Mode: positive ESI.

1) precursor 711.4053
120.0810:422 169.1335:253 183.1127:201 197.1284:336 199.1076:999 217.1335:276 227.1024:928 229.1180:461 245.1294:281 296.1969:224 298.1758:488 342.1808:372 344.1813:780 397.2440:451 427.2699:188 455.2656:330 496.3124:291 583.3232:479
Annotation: Low-mass fragments fit 169.1335 C9H17N2O+, 120.0810 C8H10N+. Energy setting: 35.

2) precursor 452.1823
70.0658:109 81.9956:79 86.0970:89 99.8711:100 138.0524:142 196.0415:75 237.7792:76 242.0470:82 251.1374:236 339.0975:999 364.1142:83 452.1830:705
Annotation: Likely formula C19H31N3O6S ([M+Na]+, ion C19H31N3NaO6S+). Energy setting: 35.

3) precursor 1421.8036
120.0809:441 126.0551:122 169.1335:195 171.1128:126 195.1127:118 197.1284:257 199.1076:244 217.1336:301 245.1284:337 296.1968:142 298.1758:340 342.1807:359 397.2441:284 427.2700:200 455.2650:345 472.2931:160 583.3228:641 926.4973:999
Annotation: Low-mass fragments fit 171.1128 C8H15N2O2+, 169.1335 C9H17N2O+, 126.0551 C6H8NO2+, 120.0809 C8H10N+. Energy setting: 35.

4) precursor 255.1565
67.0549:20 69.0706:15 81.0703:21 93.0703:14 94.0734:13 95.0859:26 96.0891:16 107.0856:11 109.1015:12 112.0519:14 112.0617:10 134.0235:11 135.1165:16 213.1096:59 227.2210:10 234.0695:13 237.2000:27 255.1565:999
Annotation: Precursor loses C3H6 to 213.1096. Energy setting: 35.

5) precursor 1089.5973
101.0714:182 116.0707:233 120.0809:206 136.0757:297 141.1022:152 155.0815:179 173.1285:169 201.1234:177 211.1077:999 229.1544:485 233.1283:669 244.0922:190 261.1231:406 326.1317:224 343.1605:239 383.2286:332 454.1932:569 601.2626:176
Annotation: [M+H]+ of C55H80N10O13; a weak lead is CCC(C)C(NC(=O)C1CCCN1C(=O)CNC(=O)C1CCCN1C(=O)C(Cc1ccccc1)NC(=O)C1CCCN1C(=O)C(Cc1ccc(O)cc1)NC(=O)C(NC(=O)C(CC(C)C)NC(=O)C(N)CO)C(C)C)C(=O)O or something close to it. Energy setting: 35.
Peak formulas, by exact mass: 101.0714 = C4H9N2O+; 116.0707 = C5H10NO2+; 120.0809 = C8H10N+; 136.0757 = C8H10NO+; 141.1022 = C7H13N2O+; 155.0815 = C7H11N2O2+; 173.1285 = C8H17N2O2+; 201.1234 = C9H17N2O3+; 211.1077 = C10H15N2O3+; 229.1544 = C11H21N2O3+; 233.1283 = C13H17N2O2+; 244.0922 = C9H14N3O5+; 261.1231 = C14H17N2O3+; 343.1605 = C13H27O10+

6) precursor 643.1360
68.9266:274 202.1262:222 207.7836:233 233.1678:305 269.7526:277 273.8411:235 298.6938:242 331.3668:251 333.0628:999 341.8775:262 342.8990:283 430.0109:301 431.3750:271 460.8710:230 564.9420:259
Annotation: Composition C24H28N8NaO8S2+; not identified further. This ion alone may not settle the call. Some main peaks are unassigned, so the spectrum may be mixed. Energy setting: 35.

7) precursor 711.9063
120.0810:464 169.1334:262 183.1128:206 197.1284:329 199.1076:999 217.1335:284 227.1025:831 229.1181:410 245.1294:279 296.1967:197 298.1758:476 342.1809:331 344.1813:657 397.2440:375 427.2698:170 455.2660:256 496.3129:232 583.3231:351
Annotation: Low-mass fragments fit 169.1334 C9H17N2O+, 120.0810 C8H10N+. Energy setting: 35.

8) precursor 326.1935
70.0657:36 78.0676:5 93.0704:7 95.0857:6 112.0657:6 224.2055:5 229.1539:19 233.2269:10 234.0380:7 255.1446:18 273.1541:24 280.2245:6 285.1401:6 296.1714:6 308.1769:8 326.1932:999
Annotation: Low-mass fragments fit 95.0857 C7H11+, 93.0704 C7H9+. Energy setting: 35.

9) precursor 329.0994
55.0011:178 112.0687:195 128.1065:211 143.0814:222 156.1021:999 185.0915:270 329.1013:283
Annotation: Tentative composition C13H22KO7+. This ion alone may not settle the call. Some main peaks are unassigned, so the spectrum may be mixed. Energy setting: 35.

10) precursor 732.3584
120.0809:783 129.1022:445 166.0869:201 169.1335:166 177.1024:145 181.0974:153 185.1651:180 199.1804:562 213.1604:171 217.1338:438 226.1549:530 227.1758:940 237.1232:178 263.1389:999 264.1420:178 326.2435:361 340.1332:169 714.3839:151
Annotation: Low-mass fragments fit 169.1335 C9H17N2O+, 166.0869 C9H12NO2+, 129.1022 C6H13N2O+, 120.0809 C8H10N+. Energy setting: 35.

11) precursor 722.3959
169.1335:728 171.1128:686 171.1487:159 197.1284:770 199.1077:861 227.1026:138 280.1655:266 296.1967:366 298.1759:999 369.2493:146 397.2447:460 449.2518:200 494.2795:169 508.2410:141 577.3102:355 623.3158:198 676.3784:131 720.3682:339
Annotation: Low-mass fragments fit 171.1128 C8H15N2O2+, 169.1335 C9H17N2O+. Energy setting: 35.

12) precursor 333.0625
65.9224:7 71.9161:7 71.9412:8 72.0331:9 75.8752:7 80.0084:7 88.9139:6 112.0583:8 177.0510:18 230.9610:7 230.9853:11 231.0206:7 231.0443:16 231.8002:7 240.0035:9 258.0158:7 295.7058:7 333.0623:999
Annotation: Composition C12H14N4NaO4S+; not identified further. This ion alone may not settle the call. Energy setting: 35.

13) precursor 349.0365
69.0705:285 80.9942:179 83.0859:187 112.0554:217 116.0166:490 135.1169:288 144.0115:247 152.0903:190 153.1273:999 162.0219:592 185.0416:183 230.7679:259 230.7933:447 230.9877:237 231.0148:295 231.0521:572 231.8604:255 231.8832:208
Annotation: Composition C12H14KN4O4S+; not identified further. This ion alone may not settle the call. Energy setting: 35.

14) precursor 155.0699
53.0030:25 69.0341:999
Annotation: Tentative composition C8H11O3+. Energy setting: 35.
Peak formulas, by exact mass: 69.0341 = C4H5O+

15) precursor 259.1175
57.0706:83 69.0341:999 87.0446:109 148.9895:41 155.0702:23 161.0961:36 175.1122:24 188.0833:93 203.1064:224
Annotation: Tentative composition C12H19O6+. Energy setting: 35.
Peak formulas, by exact mass: 57.0706 = C4H9+; 69.0341 = C4H5O+; 87.0446 = C4H7O2+
Candidates for C12H18O6 [M+H]+, with the chance of each: 0.30 CC=CC(=O)OCC(O)C(O)COC(=O)C=CC; 0.08 3-[3-[(Z)-but-2-enoyl]oxybutanoyloxy]butanoic acid, CC=CC(=O)OC(C)CC(=O)OC(C)CC(=O)O; 0.07 4,8,12-trimethyl-1,5,9-trioxacyclododecane-2,6,10-trione, CC1CC(=O)OC(C)CC(=O)OC(C)CC(=O)O1; 0.06 C=C(C)C(=O)OCC(O)C(O)COC(=O)C(=C)C; 0.49 something else

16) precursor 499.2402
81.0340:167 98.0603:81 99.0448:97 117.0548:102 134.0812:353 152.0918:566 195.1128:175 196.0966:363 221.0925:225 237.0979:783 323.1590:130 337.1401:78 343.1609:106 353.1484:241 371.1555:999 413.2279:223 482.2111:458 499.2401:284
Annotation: Low-mass fragments fit 152.0918 C5H14NO4+, 134.0812 C5H12NO3+, 117.0548 C5H9O3+, 98.0603 C5H8NO+, 81.0340 C5H5O+. Energy setting: 35.

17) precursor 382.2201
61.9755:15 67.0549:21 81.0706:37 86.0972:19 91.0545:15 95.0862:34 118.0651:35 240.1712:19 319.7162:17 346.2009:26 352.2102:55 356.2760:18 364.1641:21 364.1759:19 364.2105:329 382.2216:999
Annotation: Tentative composition C18H33NNaO6+. Energy setting: 35.
Peak formulas, by exact mass: 67.0549 = C5H7+; 81.0706 = C6H9+; 86.0972 = C5H12N+; 91.0545 = C7H7+; 95.0862 = C7H11+; 118.0651 = C8H8N+; 352.2102 = C17H31NNaO5+; 364.2105 = C18H31NNaO5+; 382.2216 = C18H33NNaO6+ precursor

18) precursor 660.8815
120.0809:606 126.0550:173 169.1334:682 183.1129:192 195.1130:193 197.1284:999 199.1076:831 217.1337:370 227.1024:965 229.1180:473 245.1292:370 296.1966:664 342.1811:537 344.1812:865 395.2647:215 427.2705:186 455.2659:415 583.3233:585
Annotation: Low-mass fragments fit 169.1334 C9H17N2O+, 126.0550 C6H8NO2+, 120.0809 C8H10N+. Energy setting: 35.

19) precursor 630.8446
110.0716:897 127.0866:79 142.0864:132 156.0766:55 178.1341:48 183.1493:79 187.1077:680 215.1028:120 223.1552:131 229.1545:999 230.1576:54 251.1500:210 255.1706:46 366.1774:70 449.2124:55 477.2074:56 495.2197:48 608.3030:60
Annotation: Low-mass fragments fit 156.0766 C6H10N3O2+, 142.0864 C7H12NO2+, 127.0866 C6H11N2O+, 110.0716 C5H8N3+. Energy setting: 35.

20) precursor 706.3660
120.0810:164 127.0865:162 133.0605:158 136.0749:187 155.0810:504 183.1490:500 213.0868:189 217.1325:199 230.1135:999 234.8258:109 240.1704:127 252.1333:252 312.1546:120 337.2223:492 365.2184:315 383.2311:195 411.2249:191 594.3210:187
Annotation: Low-mass fragments fit 127.0865 C6H11N2O+, 120.0810 C8H10N+. Energy setting: 35.

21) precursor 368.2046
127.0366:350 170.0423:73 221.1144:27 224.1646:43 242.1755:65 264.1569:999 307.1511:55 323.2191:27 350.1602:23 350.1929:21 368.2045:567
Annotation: Tentative composition C17H31NNaO6+. Energy setting: 35.
Peak formulas, by exact mass: 127.0366 = C4H8NaO3+; 170.0423 = C5H9NNaO4+; 224.1646 = C13H22NO2+; 242.1755 = C13H24NO3+; 264.1569 = C13H23NNaO3+; 307.1511 = C15H24NaO5+; 368.2045 = C17H31NNaO6+ precursor

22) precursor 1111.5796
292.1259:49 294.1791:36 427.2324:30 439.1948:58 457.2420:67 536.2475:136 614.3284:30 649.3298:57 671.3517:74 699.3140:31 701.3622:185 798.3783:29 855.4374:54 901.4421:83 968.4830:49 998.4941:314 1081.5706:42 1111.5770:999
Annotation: [M+Na]+ of C55H80N10O13; a weak lead is CCC(C)C(NC(=O)C1CCCN1C(=O)CNC(=O)C1CCCN1C(=O)C(Cc1ccccc1)NC(=O)C1CCCN1C(=O)C(Cc1ccc(O)cc1)NC(=O)C(NC(=O)C(CC(C)C)NC(=O)C(N)CO)C(C)C)C(=O)O or something close to it. Energy setting: 35.
Peak formulas, by exact mass: 998.4941 = C49H69N9NaO12+; 1081.5706 = C54H78N10NaO12+; 1111.5770 = C55H80N10NaO13+ precursor
Candidates for C55H80N10O13 [M+Na]+, with the chance of each: 0.38 CCC(C)C(NC(=O)C1CCCN1C(=O)CNC(=O)C1CCCN1C(=O)C(Cc1ccccc1)NC(=O)C1CCCN1C(=O)C(Cc1ccc(O)cc1)NC(=O)C(NC(=O)C(CC(C)C)NC(=O)C(N)CO)C(C)C)C(=O)O; 0.62 something else

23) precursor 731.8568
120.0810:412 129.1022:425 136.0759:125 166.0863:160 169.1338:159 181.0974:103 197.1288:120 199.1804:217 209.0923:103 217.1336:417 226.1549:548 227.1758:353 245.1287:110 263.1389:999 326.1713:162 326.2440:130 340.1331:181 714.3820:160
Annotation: Low-mass fragments fit 169.1338 C9H17N2O+, 136.0759 C8H10NO+, 129.1022 C6H13N2O+, 120.0810 C8H10N+. Energy setting: 35.

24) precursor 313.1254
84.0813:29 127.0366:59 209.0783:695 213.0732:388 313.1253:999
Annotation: Tentatively COC(=O)CC(C)OC(=O)CC(C)OC(=O)CC(C)O (C13H22O7, [M+Na]+). Energy setting: 35.
Peak formulas, by exact mass: 127.0366 = C4H8NaO3+; 209.0783 = C9H14NaO4+; 213.0732 = C8H14NaO5+; 313.1253 = C13H22NaO7+ precursor
Candidates for C13H22O7 [M+Na]+, with the chance of each: 0.61 COC(=O)CC(C)OC(=O)CC(C)OC(=O)CC(C)O; 0.39 something else

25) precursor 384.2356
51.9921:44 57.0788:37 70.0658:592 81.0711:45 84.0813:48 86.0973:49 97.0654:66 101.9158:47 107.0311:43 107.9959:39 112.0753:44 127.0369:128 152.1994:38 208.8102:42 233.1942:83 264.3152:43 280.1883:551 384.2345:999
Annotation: Low-mass fragments fit 97.0654 C6H9O+, 84.0813 C5H10N+. Energy setting: 35.
